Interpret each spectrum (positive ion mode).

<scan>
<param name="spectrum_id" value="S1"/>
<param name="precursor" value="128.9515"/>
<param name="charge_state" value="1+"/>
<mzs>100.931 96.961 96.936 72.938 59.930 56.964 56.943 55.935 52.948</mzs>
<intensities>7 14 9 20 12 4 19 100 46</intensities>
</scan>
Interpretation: Reads as inorganic or metal-containing ion. Confidence 0.80.

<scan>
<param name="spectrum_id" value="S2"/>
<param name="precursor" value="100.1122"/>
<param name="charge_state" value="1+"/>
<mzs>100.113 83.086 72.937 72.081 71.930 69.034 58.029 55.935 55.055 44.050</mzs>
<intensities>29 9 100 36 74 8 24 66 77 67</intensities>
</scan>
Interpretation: C6H14N+; most likely C6H13N as [M+H]+. No structure assigned. Some main peaks are unassigned, so the spectrum may be mixed.

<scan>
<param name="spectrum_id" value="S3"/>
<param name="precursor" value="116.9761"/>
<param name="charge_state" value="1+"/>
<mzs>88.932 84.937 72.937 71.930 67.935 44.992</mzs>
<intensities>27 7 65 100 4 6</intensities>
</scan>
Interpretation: Reads as inorganic or metal-containing ion. Confidence 0.80.

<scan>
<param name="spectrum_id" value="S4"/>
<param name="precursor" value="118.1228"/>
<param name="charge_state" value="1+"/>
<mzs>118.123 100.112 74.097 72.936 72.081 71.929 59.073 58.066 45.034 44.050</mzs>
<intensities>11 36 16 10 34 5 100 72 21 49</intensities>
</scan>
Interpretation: [M+H]+ of C6H15NO, probably N,N-Diethylethanolamine, CCN(CC)CCO. Class: Organonitrogen compounds. Confidence 0.80.
Possible structures for C6H15NO [M+H]+ (probability): N,N-Diethylethanolamine, CCN(CC)CCO: 0.80; something else: 0.20
Peaks: 44.050 = C2H6N+ loss of C4H10O; 45.034 = C2H5O+ loss of C4H11N; 58.066 = C3H8N+ loss of C3H8O; 72.081 = C4H10N+ loss of C2H6O; 74.097 = C4H12N+ loss of C2H4O; 100.112 = C6H14N+ loss of H2O; 118.123 = C6H16NO+ precursor

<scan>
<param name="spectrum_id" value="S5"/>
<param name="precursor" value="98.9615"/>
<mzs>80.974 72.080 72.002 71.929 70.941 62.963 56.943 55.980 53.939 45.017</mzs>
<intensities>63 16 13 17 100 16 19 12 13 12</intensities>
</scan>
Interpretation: Reads as inorganic or metal-containing ion. Confidence 0.80.

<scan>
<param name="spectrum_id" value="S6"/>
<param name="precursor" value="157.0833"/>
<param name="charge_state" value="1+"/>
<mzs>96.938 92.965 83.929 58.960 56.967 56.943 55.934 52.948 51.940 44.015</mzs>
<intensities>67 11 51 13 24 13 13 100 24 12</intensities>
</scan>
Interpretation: Reads as inorganic or metal-containing ion. Confidence 0.80.

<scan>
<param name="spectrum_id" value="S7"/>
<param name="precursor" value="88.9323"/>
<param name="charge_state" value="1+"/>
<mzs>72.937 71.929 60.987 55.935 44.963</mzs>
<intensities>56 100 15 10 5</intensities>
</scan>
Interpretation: Reads as inorganic or metal-containing ion. Confidence 0.80.

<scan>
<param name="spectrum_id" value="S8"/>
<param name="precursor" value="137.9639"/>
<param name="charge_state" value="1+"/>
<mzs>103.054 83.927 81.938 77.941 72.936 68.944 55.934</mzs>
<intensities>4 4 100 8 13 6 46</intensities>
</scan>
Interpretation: Reads as inorganic or metal-containing ion. Confidence 0.80.

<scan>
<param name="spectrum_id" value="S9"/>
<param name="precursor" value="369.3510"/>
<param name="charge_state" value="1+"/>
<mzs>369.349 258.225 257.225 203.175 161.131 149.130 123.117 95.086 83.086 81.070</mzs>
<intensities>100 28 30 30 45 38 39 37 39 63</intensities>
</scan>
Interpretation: Composition C27H45+; not identified further. Some main peaks are unassigned, so the spectrum may be mixed.

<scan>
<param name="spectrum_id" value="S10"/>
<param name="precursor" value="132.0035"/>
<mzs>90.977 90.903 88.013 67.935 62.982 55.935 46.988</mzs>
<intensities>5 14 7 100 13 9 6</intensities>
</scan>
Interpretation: Reads as inorganic or metal-containing ion. Confidence 0.80.

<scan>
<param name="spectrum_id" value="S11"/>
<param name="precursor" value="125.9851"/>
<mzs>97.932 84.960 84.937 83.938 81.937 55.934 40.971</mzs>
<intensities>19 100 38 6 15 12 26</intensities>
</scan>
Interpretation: Reads as inorganic or metal-containing ion. Confidence 0.80.

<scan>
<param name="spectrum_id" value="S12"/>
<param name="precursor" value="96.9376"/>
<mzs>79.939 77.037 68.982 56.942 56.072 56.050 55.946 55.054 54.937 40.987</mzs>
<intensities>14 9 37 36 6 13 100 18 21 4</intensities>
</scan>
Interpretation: Reads as inorganic or metal-containing ion. Confidence 0.80.

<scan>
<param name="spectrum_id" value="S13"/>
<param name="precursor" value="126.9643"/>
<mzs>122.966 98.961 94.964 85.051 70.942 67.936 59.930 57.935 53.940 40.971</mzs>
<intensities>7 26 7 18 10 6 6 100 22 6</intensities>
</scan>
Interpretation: Reads as inorganic or metal-containing ion. Confidence 0.80.

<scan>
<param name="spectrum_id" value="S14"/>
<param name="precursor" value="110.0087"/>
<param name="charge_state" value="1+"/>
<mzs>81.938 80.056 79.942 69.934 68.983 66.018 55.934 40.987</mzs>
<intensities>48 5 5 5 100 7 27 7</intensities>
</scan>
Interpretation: Reads as inorganic or metal-containing ion. Confidence 0.80.

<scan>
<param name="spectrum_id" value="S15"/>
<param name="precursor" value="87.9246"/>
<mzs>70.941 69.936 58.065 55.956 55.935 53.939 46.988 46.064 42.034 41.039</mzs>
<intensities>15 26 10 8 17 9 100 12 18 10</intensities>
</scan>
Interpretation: Reads as inorganic or metal-containing ion. Confidence 0.80.

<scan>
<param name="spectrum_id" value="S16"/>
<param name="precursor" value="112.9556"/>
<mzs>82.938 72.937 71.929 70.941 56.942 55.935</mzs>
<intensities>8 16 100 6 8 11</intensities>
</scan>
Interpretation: Reads as inorganic or metal-containing ion. Confidence 0.80.

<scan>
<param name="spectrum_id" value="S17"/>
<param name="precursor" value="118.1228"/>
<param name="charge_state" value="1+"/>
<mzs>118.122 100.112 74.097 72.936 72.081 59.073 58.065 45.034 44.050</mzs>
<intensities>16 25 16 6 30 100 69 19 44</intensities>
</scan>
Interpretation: [M+H]+ of C6H15NO, probably N,N-Diethylethanolamine, CCN(CC)CCO. Class: Organonitrogen compounds. Confidence 0.80.
Possible structures for C6H15NO [M+H]+ (probability): N,N-Diethylethanolamine, CCN(CC)CCO: 0.80; something else: 0.20
Peaks: 44.050 = C2H6N+ loss of C4H10O; 45.034 = C2H5O+ loss of C4H11N; 58.065 = C3H8N+ loss of C3H8O; 72.081 = C4H10N+ loss of C2H6O; 74.097 = C4H12N+ loss of C2H4O; 100.112 = C6H14N+ loss of H2O; 118.122 = C6H16NO+ precursor

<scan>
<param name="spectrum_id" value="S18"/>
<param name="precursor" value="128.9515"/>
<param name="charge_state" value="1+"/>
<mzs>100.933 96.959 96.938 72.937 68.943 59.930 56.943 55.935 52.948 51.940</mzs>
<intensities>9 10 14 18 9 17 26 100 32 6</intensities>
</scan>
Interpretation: Reads as inorganic or metal-containing ion. Confidence 0.80.

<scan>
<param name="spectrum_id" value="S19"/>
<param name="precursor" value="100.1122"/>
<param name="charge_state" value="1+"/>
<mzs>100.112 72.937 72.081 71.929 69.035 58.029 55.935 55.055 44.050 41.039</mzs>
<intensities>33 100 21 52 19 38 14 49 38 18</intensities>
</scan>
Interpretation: C6H14N+; most likely C6H13N as [M+H]+. No structure assigned. Some main peaks are unassigned, so the spectrum may be mixed.

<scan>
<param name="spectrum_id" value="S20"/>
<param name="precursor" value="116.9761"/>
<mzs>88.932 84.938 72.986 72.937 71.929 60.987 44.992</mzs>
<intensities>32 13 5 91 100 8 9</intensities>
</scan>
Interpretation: Reads as inorganic or metal-containing ion. Confidence 0.80.

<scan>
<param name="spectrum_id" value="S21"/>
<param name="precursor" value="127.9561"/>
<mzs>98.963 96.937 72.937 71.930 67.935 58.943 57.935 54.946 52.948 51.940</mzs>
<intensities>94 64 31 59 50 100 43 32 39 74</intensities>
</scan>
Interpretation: Reads as inorganic or metal-containing ion. Confidence 0.80.

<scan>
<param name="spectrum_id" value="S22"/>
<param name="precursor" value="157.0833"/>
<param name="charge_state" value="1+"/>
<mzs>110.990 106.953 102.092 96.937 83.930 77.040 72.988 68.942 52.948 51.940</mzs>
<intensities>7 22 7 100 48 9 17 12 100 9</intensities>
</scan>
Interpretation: Reads as inorganic or metal-containing ion. Confidence 0.80.

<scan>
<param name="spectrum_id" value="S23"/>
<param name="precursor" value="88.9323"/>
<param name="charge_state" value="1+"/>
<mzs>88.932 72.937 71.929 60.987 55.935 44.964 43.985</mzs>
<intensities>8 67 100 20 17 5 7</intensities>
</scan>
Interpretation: Reads as inorganic or metal-containing ion. Confidence 0.80.

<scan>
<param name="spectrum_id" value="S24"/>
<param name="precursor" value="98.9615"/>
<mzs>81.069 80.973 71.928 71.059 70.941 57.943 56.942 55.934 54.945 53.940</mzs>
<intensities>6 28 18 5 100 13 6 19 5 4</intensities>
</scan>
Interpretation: Reads as inorganic or metal-containing ion. Confidence 0.80.

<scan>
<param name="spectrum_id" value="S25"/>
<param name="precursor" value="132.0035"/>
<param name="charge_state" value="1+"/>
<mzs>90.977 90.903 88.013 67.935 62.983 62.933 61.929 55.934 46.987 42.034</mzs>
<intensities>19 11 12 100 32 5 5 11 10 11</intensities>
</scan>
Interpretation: Reads as inorganic or metal-containing ion. Confidence 0.80.

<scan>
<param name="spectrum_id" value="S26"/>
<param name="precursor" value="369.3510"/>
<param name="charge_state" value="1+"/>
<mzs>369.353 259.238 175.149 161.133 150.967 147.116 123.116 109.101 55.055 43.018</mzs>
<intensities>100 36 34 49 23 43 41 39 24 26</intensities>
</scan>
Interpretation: Composition C27H45+; not identified further.

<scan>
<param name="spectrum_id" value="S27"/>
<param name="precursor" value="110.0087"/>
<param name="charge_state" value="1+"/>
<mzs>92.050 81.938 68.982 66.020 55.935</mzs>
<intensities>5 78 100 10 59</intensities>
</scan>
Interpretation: Reads as inorganic or metal-containing ion. Confidence 0.80.

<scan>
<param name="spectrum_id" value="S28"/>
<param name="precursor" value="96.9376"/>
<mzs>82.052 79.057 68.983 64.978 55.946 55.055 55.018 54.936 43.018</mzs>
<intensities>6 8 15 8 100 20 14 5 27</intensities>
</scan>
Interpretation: Reads as inorganic or metal-containing ion. Confidence 0.80.

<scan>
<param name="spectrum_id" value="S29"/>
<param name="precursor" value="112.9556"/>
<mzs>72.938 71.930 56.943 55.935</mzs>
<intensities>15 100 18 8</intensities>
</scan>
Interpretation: Reads as inorganic or metal-containing ion. Confidence 0.80.

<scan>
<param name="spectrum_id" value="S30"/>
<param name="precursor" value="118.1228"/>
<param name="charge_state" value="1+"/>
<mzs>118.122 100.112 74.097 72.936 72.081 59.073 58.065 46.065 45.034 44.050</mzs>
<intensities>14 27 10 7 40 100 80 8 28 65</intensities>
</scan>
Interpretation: [M+H]+ of C6H15NO, probably N,N-Diethylethanolamine, CCN(CC)CCO. Class: Organonitrogen compounds. Confidence 0.80.
Possible structures for C6H15NO [M+H]+ (probability): N,N-Diethylethanolamine, CCN(CC)CCO: 0.80; something else: 0.20
Peaks: 44.050 = C2H6N+ loss of C4H10O; 45.034 = C2H5O+ loss of C4H11N; 46.065 = C2H8N+ loss of C4H8O; 58.065 = C3H8N+ loss of C3H8O; 72.081 = C4H10N+ loss of C2H6O; 74.097 = C4H12N+ loss of C2H4O; 100.112 = C6H14N+ loss of H2O; 118.122 = C6H16NO+ precursor

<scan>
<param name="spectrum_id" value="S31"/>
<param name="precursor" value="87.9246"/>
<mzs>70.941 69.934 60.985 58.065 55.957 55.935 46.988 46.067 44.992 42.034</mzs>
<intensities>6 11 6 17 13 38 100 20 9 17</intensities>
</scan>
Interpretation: Reads as inorganic or metal-containing ion. Confidence 0.80.

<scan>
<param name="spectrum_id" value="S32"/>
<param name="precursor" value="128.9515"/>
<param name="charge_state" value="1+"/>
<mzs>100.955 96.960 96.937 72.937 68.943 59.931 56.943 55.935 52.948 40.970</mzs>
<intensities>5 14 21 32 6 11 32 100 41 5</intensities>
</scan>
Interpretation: Reads as inorganic or metal-containing ion. Confidence 0.80.

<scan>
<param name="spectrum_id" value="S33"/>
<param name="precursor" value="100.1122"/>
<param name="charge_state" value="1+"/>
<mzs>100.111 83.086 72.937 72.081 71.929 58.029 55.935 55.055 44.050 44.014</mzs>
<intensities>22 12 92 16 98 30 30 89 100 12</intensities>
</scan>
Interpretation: C6H14N+; most likely C6H13N as [M+H]+. No structure assigned.

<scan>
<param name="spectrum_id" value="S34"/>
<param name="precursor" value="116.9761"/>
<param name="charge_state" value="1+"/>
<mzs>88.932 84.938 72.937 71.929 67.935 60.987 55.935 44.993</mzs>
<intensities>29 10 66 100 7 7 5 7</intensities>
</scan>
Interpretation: Reads as inorganic or metal-containing ion. Confidence 0.80.

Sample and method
Organism or sample type: Homo sapiens
MS platform: 6545 Q-TOF LC/MS
Data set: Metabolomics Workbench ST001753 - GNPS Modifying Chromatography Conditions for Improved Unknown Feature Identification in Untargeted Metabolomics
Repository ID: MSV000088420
